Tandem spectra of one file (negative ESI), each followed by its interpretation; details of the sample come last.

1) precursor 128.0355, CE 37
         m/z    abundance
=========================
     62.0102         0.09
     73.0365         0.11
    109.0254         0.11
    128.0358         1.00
Tentative composition C5H6NO3-. Elutes at 1397 s.

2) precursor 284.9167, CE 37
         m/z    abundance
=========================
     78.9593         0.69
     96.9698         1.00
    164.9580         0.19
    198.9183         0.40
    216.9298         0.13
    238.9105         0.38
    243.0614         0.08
Likely inorganic or metal-containing ion. Elutes at 1399 s.

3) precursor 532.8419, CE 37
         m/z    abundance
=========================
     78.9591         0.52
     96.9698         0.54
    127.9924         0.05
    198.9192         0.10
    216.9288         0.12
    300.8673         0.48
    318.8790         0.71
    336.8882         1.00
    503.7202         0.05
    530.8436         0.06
Likely inorganic or metal-containing ion. Elutes at 1400 s.

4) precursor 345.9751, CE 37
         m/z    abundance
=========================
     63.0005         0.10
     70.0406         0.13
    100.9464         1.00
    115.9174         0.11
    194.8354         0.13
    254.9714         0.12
Likely inorganic or metal-containing ion. Elutes at 1400 s.

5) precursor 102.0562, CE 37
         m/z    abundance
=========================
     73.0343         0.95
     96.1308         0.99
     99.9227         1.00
Ion C4H8NO2-, likely [M-H]- of C4H9NO2; structure open. Some main peaks are unassigned, so the spectrum may be mixed. Elutes at 1401 s.

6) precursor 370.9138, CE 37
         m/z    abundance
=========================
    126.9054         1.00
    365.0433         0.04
Likely inorganic or metal-containing ion. Elutes at 1402 s.

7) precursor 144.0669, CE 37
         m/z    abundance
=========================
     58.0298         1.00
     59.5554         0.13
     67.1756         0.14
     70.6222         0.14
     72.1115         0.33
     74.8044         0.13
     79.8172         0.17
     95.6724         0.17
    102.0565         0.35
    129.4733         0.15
[M-H]- of C6H11NO3; best candidate, uncertain: 4-acetamidobutanoate, CC(=O)NCCCC(=O)O. Some main peaks are unassigned, so the spectrum may be mixed. Elutes at 1404 s.

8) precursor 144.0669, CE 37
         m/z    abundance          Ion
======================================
     72.8120         0.19
     88.2349         0.17
    102.0562         1.00 C4H8NO2- (loss of C2H2O)
[M-H]- of C6H11NO3; best candidate, uncertain: 4-acetamidobutanoate, CC(=O)NCCCC(=O)O. Class: Carboxylic acids and derivatives. A better scan would help confirm this. Elutes at 1404 s.
Candidates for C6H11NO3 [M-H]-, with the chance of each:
- 4-acetamidobutanoate, CC(=O)NCCCC(=O)O 64%
- 2-acetamidobutanoic acid, CCC(NC(C)=O)C(=O)O 3%
- 3-acetamidobutanoic acid, CC(=O)NC(C)CC(=O)O 3%
- something else 30%

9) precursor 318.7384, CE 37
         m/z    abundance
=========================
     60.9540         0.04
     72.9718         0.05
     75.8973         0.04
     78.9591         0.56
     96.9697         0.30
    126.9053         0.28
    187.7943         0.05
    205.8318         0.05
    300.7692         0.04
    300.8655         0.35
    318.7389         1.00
Likely inorganic or metal-containing ion. Elutes at 1405 s.

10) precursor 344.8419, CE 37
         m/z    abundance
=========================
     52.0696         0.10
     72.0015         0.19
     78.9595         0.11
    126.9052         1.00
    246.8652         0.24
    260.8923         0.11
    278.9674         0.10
Likely inorganic or metal-containing ion. Elutes at 1405 s.

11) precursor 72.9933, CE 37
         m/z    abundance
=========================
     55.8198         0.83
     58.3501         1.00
Tentative composition C2HO3-. May be an in-source fragment. Some main peaks are unassigned, so the spectrum may be mixed. Elutes at 1406 s.

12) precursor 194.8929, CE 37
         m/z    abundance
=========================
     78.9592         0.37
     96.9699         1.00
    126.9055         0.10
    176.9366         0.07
Likely inorganic or metal-containing ion. The spectrum may be mixed. Elutes at 1406 s.

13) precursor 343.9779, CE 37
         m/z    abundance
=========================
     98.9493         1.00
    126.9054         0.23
Likely inorganic or metal-containing ion. Elutes at 1408 s.

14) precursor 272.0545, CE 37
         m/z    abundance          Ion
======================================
     66.0728         0.11
     98.9495         0.17
    102.0563         1.00   C4H8NO2-
    174.0778         0.71 C7H12NO4- (loss of H3PO4)
    185.0045         0.11
Tentative composition C7H15NO8P-. Elutes at 1408 s.

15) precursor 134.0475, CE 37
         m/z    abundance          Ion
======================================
     53.0893         0.05
     71.8322         0.18
     86.3081         0.05
     92.0254         0.06 C4H2N3- (loss of CH2N2)
    107.0365         0.38 C4H3N4- (loss of HCN)
    134.0475         1.00 C5H4N5- precursor
[M-H]- of C5H5N5: Adenine, Nc1nc[nH]c2ncnc1-2. Elutes at 1409 s.
Candidates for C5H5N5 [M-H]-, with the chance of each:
- Adenine, Nc1nc[nH]c2ncnc1-2 95%
- something else 5%

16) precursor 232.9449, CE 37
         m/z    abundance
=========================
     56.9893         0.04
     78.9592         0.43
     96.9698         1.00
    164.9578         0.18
Likely inorganic or metal-containing ion. Elutes at 1409 s.

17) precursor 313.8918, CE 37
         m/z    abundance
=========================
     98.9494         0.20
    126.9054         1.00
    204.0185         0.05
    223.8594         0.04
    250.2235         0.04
Likely inorganic or metal-containing ion. Elutes at 1410 s.

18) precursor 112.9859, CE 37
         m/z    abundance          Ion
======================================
     54.4507         0.06
     68.9959         1.00 CF3- (loss of CO2)
     69.1598         0.06
     69.7518         0.05
     71.4950         0.27
     74.8708         0.07
     84.9910         0.08 CF3O- (loss of CO)
Tentatively Trifluoroacetic acid, O=C(O)C(F)(F)F or a related isomer (C2HF3O2, [M-H]-). Elutes at 1411 s.
Candidates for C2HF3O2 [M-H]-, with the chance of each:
- Trifluoroacetic acid, O=C(O)C(F)(F)F 48%
- something else 52%

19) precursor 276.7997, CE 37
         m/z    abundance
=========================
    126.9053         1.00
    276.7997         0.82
Likely inorganic or metal-containing ion. Elutes at 1411 s.

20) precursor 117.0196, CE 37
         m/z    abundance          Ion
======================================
     53.3100         0.12
     73.0295         1.00 C3H5O2- (loss of CO2)
     78.1599         0.12
     93.6673         0.12
    117.0203         0.16 C4H5O4- precursor
Ion C4H5O4-, likely [M-H]- of C4H6O4; structure open. A better scan would help confirm this. Elutes at 1411 s.

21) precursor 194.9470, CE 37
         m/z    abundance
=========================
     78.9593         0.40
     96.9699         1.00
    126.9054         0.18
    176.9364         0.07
Likely inorganic or metal-containing ion. Elutes at 1412 s.

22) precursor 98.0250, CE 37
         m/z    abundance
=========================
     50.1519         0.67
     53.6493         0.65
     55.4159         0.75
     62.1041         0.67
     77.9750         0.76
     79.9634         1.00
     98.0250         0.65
Ion formula C4H4NO2-; adduct and structure open. A better scan would help confirm this. Some main peaks are unassigned, so the spectrum may be mixed. Elutes at 1413 s.

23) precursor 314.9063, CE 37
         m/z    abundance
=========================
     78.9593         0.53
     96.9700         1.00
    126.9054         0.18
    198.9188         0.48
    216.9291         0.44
Likely inorganic or metal-containing ion. Elutes at 1415 s.

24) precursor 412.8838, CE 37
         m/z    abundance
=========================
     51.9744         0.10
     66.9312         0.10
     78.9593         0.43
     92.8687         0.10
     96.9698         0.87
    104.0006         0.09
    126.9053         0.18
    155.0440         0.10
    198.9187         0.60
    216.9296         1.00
Likely inorganic or metal-containing ion. Elutes at 1415 s.

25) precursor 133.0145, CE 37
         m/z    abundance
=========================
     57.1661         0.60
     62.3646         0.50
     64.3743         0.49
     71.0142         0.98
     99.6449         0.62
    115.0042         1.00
Ion formula C4H5O5-; adduct and structure open. Elutes at 1415 s.

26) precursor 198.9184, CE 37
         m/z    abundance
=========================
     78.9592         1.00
Likely inorganic or metal-containing ion. Elutes at 1419 s.

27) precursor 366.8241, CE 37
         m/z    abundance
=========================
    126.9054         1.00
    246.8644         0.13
Likely inorganic or metal-containing ion. Elutes at 1420 s.

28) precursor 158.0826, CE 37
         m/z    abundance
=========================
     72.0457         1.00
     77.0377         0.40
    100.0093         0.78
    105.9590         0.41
Ion formula C7H12NO3-; adduct and structure open. Elutes at 1420 s.

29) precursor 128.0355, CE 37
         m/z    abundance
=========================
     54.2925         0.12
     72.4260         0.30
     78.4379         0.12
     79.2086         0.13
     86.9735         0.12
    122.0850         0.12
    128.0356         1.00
Ion formula C5H6NO3-; adduct and structure open. A better scan would help confirm this. Elutes at 1422 s.

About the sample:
Sample origin: Mus musculus
Mass spectrometer: Thermo Q Exactive Plus Orbitrap
Sample: genotype: wild type; material: primary hepatocytes; time: 60 min after glutamine; treatment: 5 mM glutamine resupply after glutamine-free medium; chromatography: Other; HILICpak VT50 2D column (150 mm x 2.0 mm, 5 µm particle size, Shodex, Japan)
Title: GLS2KO vs WT mouse hepatocytes
Repository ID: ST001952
